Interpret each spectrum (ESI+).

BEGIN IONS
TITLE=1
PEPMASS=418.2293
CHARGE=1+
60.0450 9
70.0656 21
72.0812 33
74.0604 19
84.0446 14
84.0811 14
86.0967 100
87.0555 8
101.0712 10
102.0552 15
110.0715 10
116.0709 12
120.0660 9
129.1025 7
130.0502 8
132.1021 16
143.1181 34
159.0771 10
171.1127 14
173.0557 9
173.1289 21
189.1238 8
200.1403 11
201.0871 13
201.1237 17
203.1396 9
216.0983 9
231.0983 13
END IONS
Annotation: Ion formula probably C17H32N5O7+. (p = 0.50). tR 61 s.
Peak formulas, by exact mass: m/z 231.0983 C9H15N2O5+ (loss of C8H17N3O2) | m/z 216.0983 C8H14N3O4+ | m/z 203.1396 C9H19N2O3+ | m/z 201.1237 C9H17N2O3+ | m/z 201.0871 C8H13N2O4+ | m/z 200.1403 C9H18N3O2+ | m/z 189.1238 C8H17N2O3+ | m/z 173.1289 C8H17N2O2+ | m/z 173.0557 C6H9N2O4+ | m/z 171.1127 C8H15N2O2+ | m/z 159.0771 C6H11N2O3+ | m/z 143.1181 C7H15N2O+ | m/z 132.1021 C6H14NO2+ | m/z 130.0502 C5H8NO3+ | m/z 129.1025 C6H13N2O+ | m/z 116.0709 C5H10NO2+ | m/z 110.0715 C5H8N3+ | m/z 102.0552 C4H8NO2+ | m/z 101.0712 C4H9N2O+ | m/z 87.0555 C3H7N2O+ | m/z 86.0967 C5H12N+ | m/z 84.0811 C5H10N+ | m/z 84.0446 C4H6NO+ | m/z 74.0604 C3H8NO+ | m/z 72.0812 C4H10N+ | m/z 70.0656 C4H8N+ | m/z 60.0450 C2H6NO+

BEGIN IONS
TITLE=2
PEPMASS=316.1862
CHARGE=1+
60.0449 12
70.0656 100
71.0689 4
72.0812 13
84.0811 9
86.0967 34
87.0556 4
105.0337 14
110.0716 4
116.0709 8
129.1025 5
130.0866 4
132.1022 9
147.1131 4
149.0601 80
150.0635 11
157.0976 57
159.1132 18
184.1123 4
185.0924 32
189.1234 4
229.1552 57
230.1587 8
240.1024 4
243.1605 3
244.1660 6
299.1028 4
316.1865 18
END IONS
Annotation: [M+H]+ of C14H25N3O5; a weak lead is Ser-Pro-Ile, CCC(C)C(NC(=O)C1CCCN1C(=O)C(N)CO)C(=O)O or something close to it. (p = 0.51). tR 66 s.
Candidates for C14H25N3O5 [M+H]+, with the chance of each: Ser-Pro-Ile, CCC(C)C(NC(=O)C1CCCN1C(=O)C(N)CO)C(=O)O: 14% | other: 86%
Peak formulas, by exact mass: m/z 316.1865 C14H26N3O5+ precursor | m/z 244.1660 C11H22N3O3+ (loss of C3H4O2) | m/z 229.1552 C11H21N2O3+ (loss of C3H5NO2) | m/z 185.0924 C8H13N2O3+ (loss of C6H13NO2) | m/z 159.1132 C7H15N2O2+ (loss of C7H11NO3) | m/z 157.0976 C7H13N2O2+ (loss of C7H13NO3) | m/z 149.0601 C9H9O2+ (loss of C5H17N3O3) | m/z 132.1022 C6H14NO2+ (loss of C8H12N2O3) | m/z 130.0866 C6H12NO2+ (loss of C8H14N2O3) | m/z 129.1025 C6H13N2O+ (loss of C8H13NO4) | m/z 116.0709 C5H10NO2+ | m/z 105.0337 C7H5O+ | m/z 86.0967 C5H12N+ | m/z 84.0811 C5H10N+ | m/z 72.0812 C4H10N+ | m/z 70.0656 C4H8N+ | m/z 60.0449 C2H6NO+

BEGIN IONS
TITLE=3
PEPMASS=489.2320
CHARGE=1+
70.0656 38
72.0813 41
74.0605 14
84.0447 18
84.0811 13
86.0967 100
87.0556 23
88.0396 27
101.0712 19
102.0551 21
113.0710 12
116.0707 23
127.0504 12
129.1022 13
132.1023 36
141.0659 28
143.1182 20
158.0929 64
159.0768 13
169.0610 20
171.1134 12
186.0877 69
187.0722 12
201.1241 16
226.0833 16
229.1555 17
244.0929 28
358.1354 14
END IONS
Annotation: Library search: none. No confident formula. Small ions: 169.0610 C7H9N2O3+, 141.0659 C6H9N2O2+, 132.1023 C6H14NO2+, 127.0504 C5H7N2O2+, 116.0707 C5H10NO2+, 113.0710 C5H9N2O+, 102.0551 C4H8NO2+, 101.0712 C4H9N2O+, 88.0396 C3H6NO2+, 87.0556 C3H7N2O+, 86.0967 C5H12N+, 84.0811 C5H10N+, 84.0447 C4H6NO+, 74.0605 C3H8NO+, 72.0813 C4H10N+, 70.0656 C4H8N+. tR 68 s.

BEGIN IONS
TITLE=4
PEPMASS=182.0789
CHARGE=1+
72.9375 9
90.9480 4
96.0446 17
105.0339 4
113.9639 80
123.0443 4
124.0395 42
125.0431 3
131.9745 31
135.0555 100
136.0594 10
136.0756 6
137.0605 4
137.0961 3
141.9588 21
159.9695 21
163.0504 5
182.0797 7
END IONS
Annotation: Composition C7H13NNaO3+; not identified further. Another ion of the same compound would help confirm this. Much of the strong signal is not assigned to this ion. tR 69 s.

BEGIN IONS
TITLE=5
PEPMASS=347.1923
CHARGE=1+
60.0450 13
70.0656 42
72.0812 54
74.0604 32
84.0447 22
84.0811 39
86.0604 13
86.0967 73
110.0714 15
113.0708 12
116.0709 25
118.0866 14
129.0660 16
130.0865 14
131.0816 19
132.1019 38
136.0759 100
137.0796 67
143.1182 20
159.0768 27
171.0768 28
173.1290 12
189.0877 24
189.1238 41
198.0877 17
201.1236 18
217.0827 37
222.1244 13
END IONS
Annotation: Ion C14H27N4O6+, likely [M+H]+ of C14H26N4O6; structure open. This scan alone may not settle the call. (p = 0.79). tR 69 s.
Peak formulas, by exact mass: m/z 222.1244 C11H16N3O2+ (loss of C3H11NO4) | m/z 217.0827 C8H13N2O5+ (loss of C6H14N2O) | m/z 201.1236 C9H17N2O3+ (loss of C5H10N2O3) | m/z 198.0877 C8H12N3O3+ (loss of C6H15NO3) | m/z 189.1238 C8H17N2O3+ (loss of C6H10N2O3) | m/z 189.0877 C7H13N2O4+ (loss of C7H14N2O2) | m/z 173.1290 C8H17N2O2+ (loss of C6H10N2O4) | m/z 171.0768 C7H11N2O3+ (loss of C7H16N2O3) | m/z 159.0768 C6H11N2O3+ (loss of C8H16N2O3) | m/z 143.1182 C7H15N2O+ | m/z 136.0759 C8H10NO+ | m/z 132.1019 C6H14NO2+ | m/z 131.0816 C5H11N2O2+ | m/z 130.0865 C6H12NO2+ | m/z 129.0660 C5H9N2O2+ | m/z 118.0866 C5H12NO2+ | m/z 116.0709 C5H10NO2+ | m/z 113.0708 C5H9N2O+ | m/z 110.0714 C5H8N3+ | m/z 86.0967 C5H12N+ | m/z 86.0604 C4H8NO+ | m/z 84.0811 C5H10N+ | m/z 84.0447 C4H6NO+ | m/z 74.0604 C3H8NO+ | m/z 72.0812 C4H10N+ | m/z 70.0656 C4H8N+ | m/z 60.0450 C2H6NO+

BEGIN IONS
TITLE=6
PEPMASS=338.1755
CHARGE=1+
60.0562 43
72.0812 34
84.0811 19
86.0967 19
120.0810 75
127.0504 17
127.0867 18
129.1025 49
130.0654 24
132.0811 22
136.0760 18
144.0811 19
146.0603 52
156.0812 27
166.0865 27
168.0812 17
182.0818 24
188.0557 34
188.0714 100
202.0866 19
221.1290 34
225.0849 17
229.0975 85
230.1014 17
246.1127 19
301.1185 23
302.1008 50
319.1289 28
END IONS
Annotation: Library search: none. No confident formula. Small ions: 156.0812 C11H10N+, 144.0811 C10H10N+, 132.0811 C9H10N+, 130.0654 C9H8N+, 127.0504 C5H7N2O2+, 86.0967 C5H12N+, 84.0811 C5H10N+, 72.0812 C4H10N+. tR 71 s.

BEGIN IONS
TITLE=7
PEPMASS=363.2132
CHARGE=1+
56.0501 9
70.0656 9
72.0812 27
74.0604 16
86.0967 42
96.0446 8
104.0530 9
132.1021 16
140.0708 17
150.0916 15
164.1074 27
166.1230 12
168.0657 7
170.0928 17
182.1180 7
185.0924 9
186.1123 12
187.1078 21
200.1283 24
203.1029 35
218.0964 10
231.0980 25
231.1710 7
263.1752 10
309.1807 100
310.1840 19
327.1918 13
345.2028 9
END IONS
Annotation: Ion C16H31N2O7+, likely [M+H]+ of C16H30N2O7; structure open. (p = 0.77). tR 72 s.
Peak formulas, by exact mass: m/z 345.2028 C16H29N2O6+ (loss of H2O) | m/z 327.1918 C16H27N2O5+ (loss of 2 H2O) | m/z 309.1807 C16H25N2O4+ (loss of 3 H2O) | m/z 263.1752 C15H23N2O2+ (loss of CH8O5) | m/z 231.1710 C11H23N2O3+ (loss of C5H8O4) | m/z 231.0980 C9H15N2O5+ (loss of C7H16O2) | m/z 203.1029 C8H15N2O4+ (loss of C8H16O3) | m/z 200.1283 C10H18NO3+ (loss of C6H13NO4) | m/z 187.1078 C8H15N2O3+ (loss of C8H16O4) | m/z 186.1123 C9H16NO3+ (loss of C7H15NO4) | m/z 185.0924 C8H13N2O3+ (loss of C8H18O4) | m/z 182.1180 C10H16NO2+ (loss of C6H15NO5) | m/z 168.0657 C8H10NO3+ (loss of C8H21NO4) | m/z 166.1230 C10H16NO+ (loss of C6H15NO6) | m/z 164.1074 C10H14NO+ (loss of C6H17NO6) | m/z 150.0916 C9H12NO+ | m/z 140.0708 C7H10NO2+ | m/z 132.1021 C6H14NO2+ | m/z 96.0446 C5H6NO+ | m/z 86.0967 C5H12N+ | m/z 74.0604 C3H8NO+ | m/z 72.0812 C4H10N+ | m/z 70.0656 C4H8N+ | m/z 56.0501 C3H6N+

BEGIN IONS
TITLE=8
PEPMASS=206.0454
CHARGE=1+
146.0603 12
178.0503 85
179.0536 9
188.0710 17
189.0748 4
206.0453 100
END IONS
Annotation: Likely xanthurenic acid, O=C(O)c1cc(O)c2cccc(O)c2n1 (C10H7NO4, [M+H]+). Likely class: Quinolines and derivatives. (p = 0.75). tR 72 s.
Candidates for C10H7NO4 [M+H]+, with the chance of each: xanthurenic acid, O=C(O)c1cc(O)c2cccc(O)c2n1: 75% | other: 25%
Peak formulas, by exact mass: m/z 206.0453 C10H8NO4+ precursor | m/z 178.0503 C9H8NO3+ (loss of CO)

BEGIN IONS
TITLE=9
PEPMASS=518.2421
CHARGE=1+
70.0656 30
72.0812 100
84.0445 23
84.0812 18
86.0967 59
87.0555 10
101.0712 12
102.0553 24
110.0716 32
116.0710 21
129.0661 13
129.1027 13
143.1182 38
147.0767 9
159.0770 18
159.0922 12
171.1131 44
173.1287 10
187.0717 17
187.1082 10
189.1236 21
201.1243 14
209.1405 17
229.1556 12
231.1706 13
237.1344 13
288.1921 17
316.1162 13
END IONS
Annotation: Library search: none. No confident formula. Small ions: 159.0922 C10H11N2+, 147.0767 C5H11N2O3+, 129.1027 C6H13N2O+, 129.0661 C5H9N2O2+, 116.0710 C5H10NO2+, 102.0553 C4H8NO2+, 101.0712 C4H9N2O+, 87.0555 C3H7N2O+, 86.0967 C5H12N+, 84.0812 C5H10N+, 84.0445 C4H6NO+, 72.0812 C4H10N+, 70.0656 C4H8N+. tR 75 s.

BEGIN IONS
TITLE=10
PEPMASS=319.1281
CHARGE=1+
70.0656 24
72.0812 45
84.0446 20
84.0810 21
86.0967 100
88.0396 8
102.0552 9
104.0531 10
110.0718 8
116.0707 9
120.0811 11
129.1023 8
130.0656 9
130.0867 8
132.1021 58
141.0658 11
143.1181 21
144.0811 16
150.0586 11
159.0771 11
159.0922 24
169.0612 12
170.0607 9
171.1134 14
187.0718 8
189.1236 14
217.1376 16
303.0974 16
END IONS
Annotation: Ion formula probably C16H19N2O5+. This spectrum alone may not be enough to confirm it. (p = 0.57). tR 75 s.
Peak formulas, by exact mass: m/z 303.0974 C15H15N2O5+ (loss of CH4) | m/z 187.0718 C7H11N2O4+ (loss of C9H8O) | m/z 171.1134 C8H15N2O2+ (loss of C8H4O3) | m/z 170.0607 C11H8NO+ (loss of C5H11NO4) | m/z 169.0612 C7H9N2O3+ (loss of C9H10O2) | m/z 159.0922 C10H11N2+ (loss of C6H8O5) | m/z 159.0771 C6H11N2O3+ (loss of C10H8O2) | m/z 144.0811 C10H10N+ (loss of C6H9NO5) | m/z 141.0658 C6H9N2O2+ (loss of C10H10O3) | m/z 132.1021 C6H14NO2+ (loss of C10H5NO3) | m/z 130.0867 C6H12NO2+ (loss of C10H7NO3) | m/z 130.0656 C9H8N+ (loss of C7H11NO5) | m/z 129.1023 C6H13N2O+ (loss of C10H6O4) | m/z 116.0707 C5H10NO2+ | m/z 102.0552 C4H8NO2+ | m/z 88.0396 C3H6NO2+ | m/z 86.0967 C5H12N+ | m/z 84.0810 C5H10N+ | m/z 84.0446 C4H6NO+ | m/z 72.0812 C4H10N+ | m/z 70.0656 C4H8N+

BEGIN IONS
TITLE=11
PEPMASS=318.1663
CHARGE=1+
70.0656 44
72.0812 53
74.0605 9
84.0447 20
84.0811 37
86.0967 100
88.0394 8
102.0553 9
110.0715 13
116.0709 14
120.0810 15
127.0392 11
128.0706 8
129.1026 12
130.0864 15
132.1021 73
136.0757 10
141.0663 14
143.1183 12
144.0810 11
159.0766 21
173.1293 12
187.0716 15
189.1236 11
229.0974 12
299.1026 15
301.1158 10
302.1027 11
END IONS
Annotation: Ion C13H24N3O6+, likely [M+H]+ of C13H23N3O6; structure open. This scan alone may not settle the call. (p = 0.79). tR 77 s.
Peak formulas, by exact mass: m/z 229.0974 C13H13N2O2+ (loss of H11NO4) | m/z 189.1236 C8H17N2O3+ (loss of C5H7NO3) | m/z 187.0716 C7H11N2O4+ (loss of C6H13NO2) | m/z 173.1293 C8H17N2O2+ (loss of C5H7NO4) | m/z 159.0766 C6H11N2O3+ (loss of C7H13NO3) | m/z 144.0810 C10H10N+ (loss of C3H14N2O6) | m/z 143.1183 C7H15N2O+ (loss of C6H9NO5) | m/z 141.0663 C6H9N2O2+ (loss of C7H15NO4) | m/z 136.0757 C8H10NO+ (loss of C5H14N2O5) | m/z 132.1021 C6H14NO2+ (loss of C7H10N2O4) | m/z 130.0864 C6H12NO2+ (loss of C7H12N2O4) | m/z 129.1026 C6H13N2O+ (loss of C7H11NO5) | m/z 128.0706 C6H10NO2+ (loss of C7H14N2O4) | m/z 127.0392 C6H7O3+ (loss of C7H17N3O3) | m/z 116.0709 C5H10NO2+ | m/z 110.0715 C5H8N3+ | m/z 102.0553 C4H8NO2+ | m/z 88.0394 C3H6NO2+ | m/z 86.0967 C5H12N+ | m/z 84.0811 C5H10N+ | m/z 84.0447 C4H6NO+ | m/z 74.0605 C3H8NO+ | m/z 72.0812 C4H10N+ | m/z 70.0656 C4H8N+

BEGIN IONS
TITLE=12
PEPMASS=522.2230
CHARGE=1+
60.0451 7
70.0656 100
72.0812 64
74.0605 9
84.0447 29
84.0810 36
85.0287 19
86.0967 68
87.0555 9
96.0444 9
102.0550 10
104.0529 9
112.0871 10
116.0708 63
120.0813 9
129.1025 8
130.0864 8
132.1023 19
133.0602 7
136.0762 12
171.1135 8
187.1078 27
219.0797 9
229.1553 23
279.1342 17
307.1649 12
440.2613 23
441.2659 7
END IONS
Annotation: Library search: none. No confident formula. Small ions: 136.0762 C8H10NO+, 132.1023 C6H14NO2+, 116.0708 C5H10NO2+, 102.0550 C4H8NO2+, 87.0555 C3H7N2O+, 86.0967 C5H12N+, 85.0287 C4H5O2+, 84.0810 C5H10N+, 84.0447 C4H6NO+, 74.0605 C3H8NO+, 72.0812 C4H10N+, 70.0656 C4H8N+, 60.0451 C2H6NO+. tR 77 s.

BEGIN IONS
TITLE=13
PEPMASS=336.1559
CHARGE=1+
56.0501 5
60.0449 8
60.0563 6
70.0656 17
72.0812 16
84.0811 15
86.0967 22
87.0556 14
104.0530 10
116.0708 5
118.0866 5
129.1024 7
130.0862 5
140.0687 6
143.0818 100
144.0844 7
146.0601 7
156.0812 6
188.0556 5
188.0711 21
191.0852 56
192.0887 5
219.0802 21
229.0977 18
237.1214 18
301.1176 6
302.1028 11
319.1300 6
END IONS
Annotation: Ion formula probably C16H22N3O5+. Another ion of the same compound would help confirm this. (p = 0.53). tR 82 s.
Peak formulas, by exact mass: m/z 319.1300 C16H19N2O5+ (loss of NH3) | m/z 301.1176 C16H17N2O4+ (loss of H2O + NH3) | m/z 229.0977 C13H13N2O2+ (loss of C3H9NO3) | m/z 219.0802 C14H9N3+• | m/z 191.0852 C15H11+ (loss of CH11N3O5) | m/z 188.0711 C11H10NO2+ (loss of C5H12N2O3) | m/z 188.0556 C7H10NO5+ (loss of C9H12N2) | m/z 156.0812 C11H10N+ (loss of C5H12N2O5) | m/z 146.0601 C9H8NO+ (loss of C7H14N2O4) | m/z 143.0818 C6H11N2O2+ (loss of C10H11NO3) | m/z 130.0862 C6H12NO2+ | m/z 129.1024 C6H13N2O+ | m/z 118.0866 C5H12NO2+ | m/z 116.0708 C5H10NO2+ | m/z 87.0556 C3H7N2O+ | m/z 86.0967 C5H12N+ | m/z 84.0811 C5H10N+ | m/z 72.0812 C4H10N+ | m/z 70.0656 C4H8N+ | m/z 60.0449 C2H6NO+ | m/z 56.0501 C3H6N+

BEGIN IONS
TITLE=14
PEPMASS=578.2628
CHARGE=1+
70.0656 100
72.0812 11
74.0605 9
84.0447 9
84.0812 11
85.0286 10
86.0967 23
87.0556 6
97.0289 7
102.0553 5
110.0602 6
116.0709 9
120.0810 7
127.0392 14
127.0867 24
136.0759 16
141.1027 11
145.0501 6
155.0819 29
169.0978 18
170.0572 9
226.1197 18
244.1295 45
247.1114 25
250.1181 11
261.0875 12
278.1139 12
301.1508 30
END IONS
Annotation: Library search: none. No confident formula. Small ions: 141.1027 C7H13N2O+, 116.0709 C5H10NO2+, 102.0553 C4H8NO2+, 97.0289 C5H5O2+, 87.0556 C3H7N2O+, 86.0967 C5H12N+, 85.0286 C4H5O2+, 84.0812 C5H10N+, 84.0447 C4H6NO+, 74.0605 C3H8NO+, 72.0812 C4H10N+, 70.0656 C4H8N+. tR 83 s.

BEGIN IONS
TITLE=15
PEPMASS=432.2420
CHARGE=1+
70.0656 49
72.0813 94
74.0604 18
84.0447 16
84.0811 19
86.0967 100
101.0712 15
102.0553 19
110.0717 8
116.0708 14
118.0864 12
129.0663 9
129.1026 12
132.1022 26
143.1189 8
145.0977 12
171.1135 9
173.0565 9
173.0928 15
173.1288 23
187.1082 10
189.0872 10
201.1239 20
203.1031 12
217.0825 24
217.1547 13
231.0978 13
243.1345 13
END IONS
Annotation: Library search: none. No confident formula. Small ions: 143.1189 C7H15N2O+, 129.1026 C6H13N2O+, 118.0864 C5H12NO2+, 116.0708 C5H10NO2+, 102.0553 C4H8NO2+, 101.0712 C4H9N2O+, 86.0967 C5H12N+, 84.0811 C5H10N+, 84.0447 C4H6NO+, 74.0604 C3H8NO+, 72.0813 C4H10N+, 70.0656 C4H8N+. tR 84 s.

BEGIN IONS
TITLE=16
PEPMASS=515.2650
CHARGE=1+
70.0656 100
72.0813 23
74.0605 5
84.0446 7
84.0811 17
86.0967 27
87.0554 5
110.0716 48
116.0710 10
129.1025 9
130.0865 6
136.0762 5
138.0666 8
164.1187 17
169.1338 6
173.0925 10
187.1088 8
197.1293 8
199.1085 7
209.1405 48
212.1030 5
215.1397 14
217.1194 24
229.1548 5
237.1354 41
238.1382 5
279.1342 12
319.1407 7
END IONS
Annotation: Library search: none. No confident formula. Small ions: 136.0762 C8H10NO+, 116.0710 C5H10NO2+, 86.0967 C5H12N+, 84.0811 C5H10N+, 84.0446 C4H6NO+, 74.0605 C3H8NO+, 72.0813 C4H10N+, 70.0656 C4H8N+. tR 84 s.

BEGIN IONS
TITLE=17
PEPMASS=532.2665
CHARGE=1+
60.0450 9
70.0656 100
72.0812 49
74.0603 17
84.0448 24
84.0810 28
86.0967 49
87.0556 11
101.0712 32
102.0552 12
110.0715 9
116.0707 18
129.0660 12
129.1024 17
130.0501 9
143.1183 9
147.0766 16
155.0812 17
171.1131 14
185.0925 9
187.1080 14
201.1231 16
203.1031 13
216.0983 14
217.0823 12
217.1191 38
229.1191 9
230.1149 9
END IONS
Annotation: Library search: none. No confident formula. Small ions: 147.0766 C5H11N2O3+, 143.1183 C7H15N2O+, 130.0501 C5H8NO3+, 129.0660 C5H9N2O2+, 116.0707 C5H10NO2+, 102.0552 C4H8NO2+, 101.0712 C4H9N2O+, 87.0556 C3H7N2O+, 86.0967 C5H12N+, 84.0810 C5H10N+, 84.0448 C4H6NO+, 74.0603 C3H8NO+, 72.0812 C4H10N+, 70.0656 C4H8N+, 60.0450 C2H6NO+. tR 85 s.

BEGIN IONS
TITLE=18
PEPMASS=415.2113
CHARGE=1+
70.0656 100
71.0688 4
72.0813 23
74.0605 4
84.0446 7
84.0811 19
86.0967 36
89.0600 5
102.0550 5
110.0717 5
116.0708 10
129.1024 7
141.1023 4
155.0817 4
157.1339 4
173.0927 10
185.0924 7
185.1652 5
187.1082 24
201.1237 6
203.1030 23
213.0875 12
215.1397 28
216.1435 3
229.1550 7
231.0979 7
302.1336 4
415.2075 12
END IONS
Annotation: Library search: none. No confident formula. Small ions: 116.0708 C5H10NO2+, 102.0550 C4H8NO2+, 86.0967 C5H12N+, 84.0811 C5H10N+, 84.0446 C4H6NO+, 72.0813 C4H10N+, 70.0656 C4H8N+. tR 85 s.

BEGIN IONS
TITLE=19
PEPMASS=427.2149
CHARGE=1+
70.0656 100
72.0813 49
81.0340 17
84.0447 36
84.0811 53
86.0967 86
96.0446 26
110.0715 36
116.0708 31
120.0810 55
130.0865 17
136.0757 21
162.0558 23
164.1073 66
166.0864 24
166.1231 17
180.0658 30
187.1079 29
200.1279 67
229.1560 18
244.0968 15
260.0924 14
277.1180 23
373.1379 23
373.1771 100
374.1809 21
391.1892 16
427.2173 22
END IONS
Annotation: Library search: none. No confident formula. Small ions: 116.0708 C5H10NO2+, 86.0967 C5H12N+, 84.0811 C5H10N+, 84.0447 C4H6NO+, 81.0340 C5H5O+, 72.0813 C4H10N+, 70.0656 C4H8N+. tR 87 s.

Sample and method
Species: Mus musculus
MS platform: QExactive
Sample metadata: time: 1 week; strain: DBA/2J; material: feces
Project: Mouse Paroxetine administration
